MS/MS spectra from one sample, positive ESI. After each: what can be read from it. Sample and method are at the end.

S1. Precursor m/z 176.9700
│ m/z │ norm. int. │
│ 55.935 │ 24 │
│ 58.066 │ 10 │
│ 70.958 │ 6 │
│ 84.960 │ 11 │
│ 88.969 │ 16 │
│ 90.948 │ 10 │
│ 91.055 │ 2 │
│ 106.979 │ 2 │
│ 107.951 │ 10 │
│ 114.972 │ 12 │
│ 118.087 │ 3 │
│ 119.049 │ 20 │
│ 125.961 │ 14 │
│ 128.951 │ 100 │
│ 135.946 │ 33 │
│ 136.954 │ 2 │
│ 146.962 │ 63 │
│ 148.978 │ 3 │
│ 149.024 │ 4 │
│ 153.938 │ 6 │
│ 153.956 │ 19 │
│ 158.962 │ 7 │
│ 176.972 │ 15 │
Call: Reads as inorganic or metal-containing ion. Retention time: 605 s.

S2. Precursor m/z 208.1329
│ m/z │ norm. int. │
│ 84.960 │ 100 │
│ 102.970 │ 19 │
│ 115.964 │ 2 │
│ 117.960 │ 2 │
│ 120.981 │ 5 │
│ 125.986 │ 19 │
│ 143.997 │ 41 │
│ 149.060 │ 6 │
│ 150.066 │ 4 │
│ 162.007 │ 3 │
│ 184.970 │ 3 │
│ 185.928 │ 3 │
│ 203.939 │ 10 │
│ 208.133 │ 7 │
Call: Ion formula probably C12H18NO2+. Much of the strong signal is not assigned to this ion. Retention time: 620 s.

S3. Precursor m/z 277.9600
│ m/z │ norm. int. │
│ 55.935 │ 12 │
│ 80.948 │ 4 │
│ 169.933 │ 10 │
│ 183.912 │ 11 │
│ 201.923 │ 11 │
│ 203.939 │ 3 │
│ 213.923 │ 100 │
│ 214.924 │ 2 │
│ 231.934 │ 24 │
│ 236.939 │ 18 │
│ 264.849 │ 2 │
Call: Reads as inorganic or metal-containing ion. Retention time: 632 s.

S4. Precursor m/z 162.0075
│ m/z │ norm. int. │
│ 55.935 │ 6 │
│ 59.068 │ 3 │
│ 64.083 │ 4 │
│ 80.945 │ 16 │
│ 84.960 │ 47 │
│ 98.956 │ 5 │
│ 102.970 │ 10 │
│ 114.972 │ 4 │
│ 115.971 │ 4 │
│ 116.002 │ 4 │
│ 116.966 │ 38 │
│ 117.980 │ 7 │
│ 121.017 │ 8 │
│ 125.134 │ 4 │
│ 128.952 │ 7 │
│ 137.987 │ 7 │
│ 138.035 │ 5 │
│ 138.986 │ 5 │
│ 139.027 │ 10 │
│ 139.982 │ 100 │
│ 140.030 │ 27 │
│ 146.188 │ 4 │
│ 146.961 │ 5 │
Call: Reads as inorganic or metal-containing ion. Retention time: 648 s.

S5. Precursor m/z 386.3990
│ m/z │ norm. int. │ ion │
│ 86.017 │ 4 │  │
│ 106.086 │ 4 │ C4H12NO2+ │
│ 121.094 │ 4 │  │
│ 228.233 │ 4 │ C14H30NO+ │
│ 246.243 │ 22 │ C14H32NO2+ │
│ 277.857 │ 4 │  │
│ 386.400 │ 100 │ C24H52NO2+ precursor │
Call: [M]+ of C24H52NO2; a weak lead is didecyl-bis(2-hydroxyethyl)azanium, CCCCCCCCCC[N+](CCO)(CCO)CCCCCCCCCC or something close to it. Class: Organonitrogen compounds. Retention time: 708 s.
Possible structures for C24H52NO2 [M]+ (probability): didecyl-bis(2-hydroxyethyl)azanium, CCCCCCCCCC[N+](CCO)(CCO)CCCCCCCCCC, p=0.68; none of these, p=0.32

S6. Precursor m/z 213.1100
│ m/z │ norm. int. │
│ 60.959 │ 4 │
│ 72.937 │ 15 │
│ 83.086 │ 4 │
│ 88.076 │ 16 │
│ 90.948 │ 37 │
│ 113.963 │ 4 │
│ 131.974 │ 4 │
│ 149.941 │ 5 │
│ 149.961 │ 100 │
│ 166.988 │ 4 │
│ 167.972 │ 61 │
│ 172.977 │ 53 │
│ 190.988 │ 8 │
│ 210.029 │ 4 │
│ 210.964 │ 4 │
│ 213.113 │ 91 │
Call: Reads as inorganic or metal-containing ion. Retention time: 782 s.

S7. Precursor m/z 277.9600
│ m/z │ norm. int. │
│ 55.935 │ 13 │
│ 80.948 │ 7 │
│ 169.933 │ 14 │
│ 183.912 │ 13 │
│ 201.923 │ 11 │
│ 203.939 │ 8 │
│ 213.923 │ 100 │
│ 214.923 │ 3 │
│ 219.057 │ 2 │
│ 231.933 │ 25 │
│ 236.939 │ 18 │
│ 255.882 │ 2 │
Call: Reads as inorganic or metal-containing ion. Retention time: 794 s.

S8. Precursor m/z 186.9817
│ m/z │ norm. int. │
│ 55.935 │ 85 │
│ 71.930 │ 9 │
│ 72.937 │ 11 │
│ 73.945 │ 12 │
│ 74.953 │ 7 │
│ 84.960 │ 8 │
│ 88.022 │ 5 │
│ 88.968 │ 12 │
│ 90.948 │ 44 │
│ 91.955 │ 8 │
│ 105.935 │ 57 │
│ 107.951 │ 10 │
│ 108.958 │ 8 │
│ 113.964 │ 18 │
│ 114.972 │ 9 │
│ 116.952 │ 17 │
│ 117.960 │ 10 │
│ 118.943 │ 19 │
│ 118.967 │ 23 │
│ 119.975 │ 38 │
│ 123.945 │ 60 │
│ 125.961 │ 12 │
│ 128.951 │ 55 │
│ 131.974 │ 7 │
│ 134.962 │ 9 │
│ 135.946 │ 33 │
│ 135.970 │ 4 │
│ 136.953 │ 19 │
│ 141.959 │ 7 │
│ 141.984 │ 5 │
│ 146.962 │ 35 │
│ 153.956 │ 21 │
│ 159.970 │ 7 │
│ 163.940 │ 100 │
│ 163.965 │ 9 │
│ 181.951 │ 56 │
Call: Reads as inorganic or metal-containing ion. Retention time: 826 s.

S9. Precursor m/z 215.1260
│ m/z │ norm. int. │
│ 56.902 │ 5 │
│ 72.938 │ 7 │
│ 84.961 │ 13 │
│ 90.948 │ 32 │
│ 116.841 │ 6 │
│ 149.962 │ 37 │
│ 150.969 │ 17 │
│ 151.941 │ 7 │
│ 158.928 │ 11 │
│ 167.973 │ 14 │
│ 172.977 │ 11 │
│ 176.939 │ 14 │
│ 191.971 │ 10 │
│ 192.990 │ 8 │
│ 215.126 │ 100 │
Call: Reads as inorganic or metal-containing ion. Retention time: 840 s.

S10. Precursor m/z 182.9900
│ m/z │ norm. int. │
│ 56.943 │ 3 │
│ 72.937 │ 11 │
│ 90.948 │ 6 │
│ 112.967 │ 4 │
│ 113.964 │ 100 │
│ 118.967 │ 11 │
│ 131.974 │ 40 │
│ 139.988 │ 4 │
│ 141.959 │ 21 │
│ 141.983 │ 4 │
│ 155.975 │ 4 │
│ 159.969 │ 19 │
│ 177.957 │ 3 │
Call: Reads as inorganic or metal-containing ion. Retention time: 852 s.

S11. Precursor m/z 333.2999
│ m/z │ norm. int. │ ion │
│ 57.070 │ 29 │ C4H9+ │
│ 58.066 │ 10 │  │
│ 71.086 │ 15 │ C5H11+ │
│ 73.029 │ 8 │ C3H5O2+ │
│ 89.060 │ 100 │  │
│ 91.054 │ 47 │ C7H7+ │
│ 104.913 │ 7 │  │
│ 133.086 │ 8 │  │
│ 151.097 │ 12 │ C6H15O4+ │
│ 190.023 │ 6 │  │
│ 240.268 │ 9 │  │
Call: [M+H]+ of C19H40O4; a weak lead is 2-[2-(2-tridecoxyethoxy)ethoxy]ethanol, CCCCCCCCCCCCCOCCOCCOCCO or something close to it. Class: Organooxygen compounds. Retention time: 883 s.
Possible structures for C19H40O4 [M+H]+ (probability): 2-[2-(2-tridecoxyethoxy)ethoxy]ethanol, CCCCCCCCCCCCCOCCOCCOCCO, p=0.54; 2-[2-[2-(11-methyldodecoxy)ethoxy]ethoxy]ethanol, CC(C)CCCCCCCCCCOCCOCCOCCO, p=0.06; none of these, p=0.40

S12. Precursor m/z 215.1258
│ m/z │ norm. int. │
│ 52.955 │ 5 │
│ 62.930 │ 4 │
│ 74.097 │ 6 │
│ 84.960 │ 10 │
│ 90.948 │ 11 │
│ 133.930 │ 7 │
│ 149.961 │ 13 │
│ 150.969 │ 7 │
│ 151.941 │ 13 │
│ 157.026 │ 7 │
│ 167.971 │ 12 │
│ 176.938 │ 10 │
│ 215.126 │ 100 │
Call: Reads as inorganic or metal-containing ion. Retention time: 890 s.

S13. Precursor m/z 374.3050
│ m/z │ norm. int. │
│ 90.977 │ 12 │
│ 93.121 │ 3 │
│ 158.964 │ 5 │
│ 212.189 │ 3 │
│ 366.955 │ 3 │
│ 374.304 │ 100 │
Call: The ion is C22H41NNaO2+. This ion alone may not settle the call. Retention time: 926 s.

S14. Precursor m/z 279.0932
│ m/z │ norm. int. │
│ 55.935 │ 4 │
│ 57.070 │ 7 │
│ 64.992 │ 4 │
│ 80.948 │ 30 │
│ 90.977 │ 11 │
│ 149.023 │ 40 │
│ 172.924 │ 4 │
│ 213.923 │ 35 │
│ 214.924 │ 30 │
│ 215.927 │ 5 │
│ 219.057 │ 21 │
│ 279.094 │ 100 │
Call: Ion formula probably C18H16OP+. This scan alone may not settle the call. Much of the strong signal is not assigned to this ion. Retention time: 952 s.

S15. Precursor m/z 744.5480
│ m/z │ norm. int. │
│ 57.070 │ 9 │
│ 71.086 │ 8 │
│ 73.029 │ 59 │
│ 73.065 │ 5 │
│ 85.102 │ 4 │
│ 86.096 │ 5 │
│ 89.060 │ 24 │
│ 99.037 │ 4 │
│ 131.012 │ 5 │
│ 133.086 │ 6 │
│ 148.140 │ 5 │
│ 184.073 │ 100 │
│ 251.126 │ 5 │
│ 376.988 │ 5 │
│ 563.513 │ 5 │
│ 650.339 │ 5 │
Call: Tentative formulas, best first: C41H79NO8P+ (92% of fragment height). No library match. Retention time: 997 s.

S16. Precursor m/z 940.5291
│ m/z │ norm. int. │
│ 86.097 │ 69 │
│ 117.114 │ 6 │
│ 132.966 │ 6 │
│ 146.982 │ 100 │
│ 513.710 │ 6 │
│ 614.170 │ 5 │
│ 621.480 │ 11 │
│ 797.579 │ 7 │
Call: No confident formula. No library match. Retention time: 1000 s.

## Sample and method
Mass spectrometer: Q-Exactive plus
Run type: standard
Material: NIST standard mixture
Method: MS1 resolution 17K, TOP4
Dose: 0.001 relative concentration
Project: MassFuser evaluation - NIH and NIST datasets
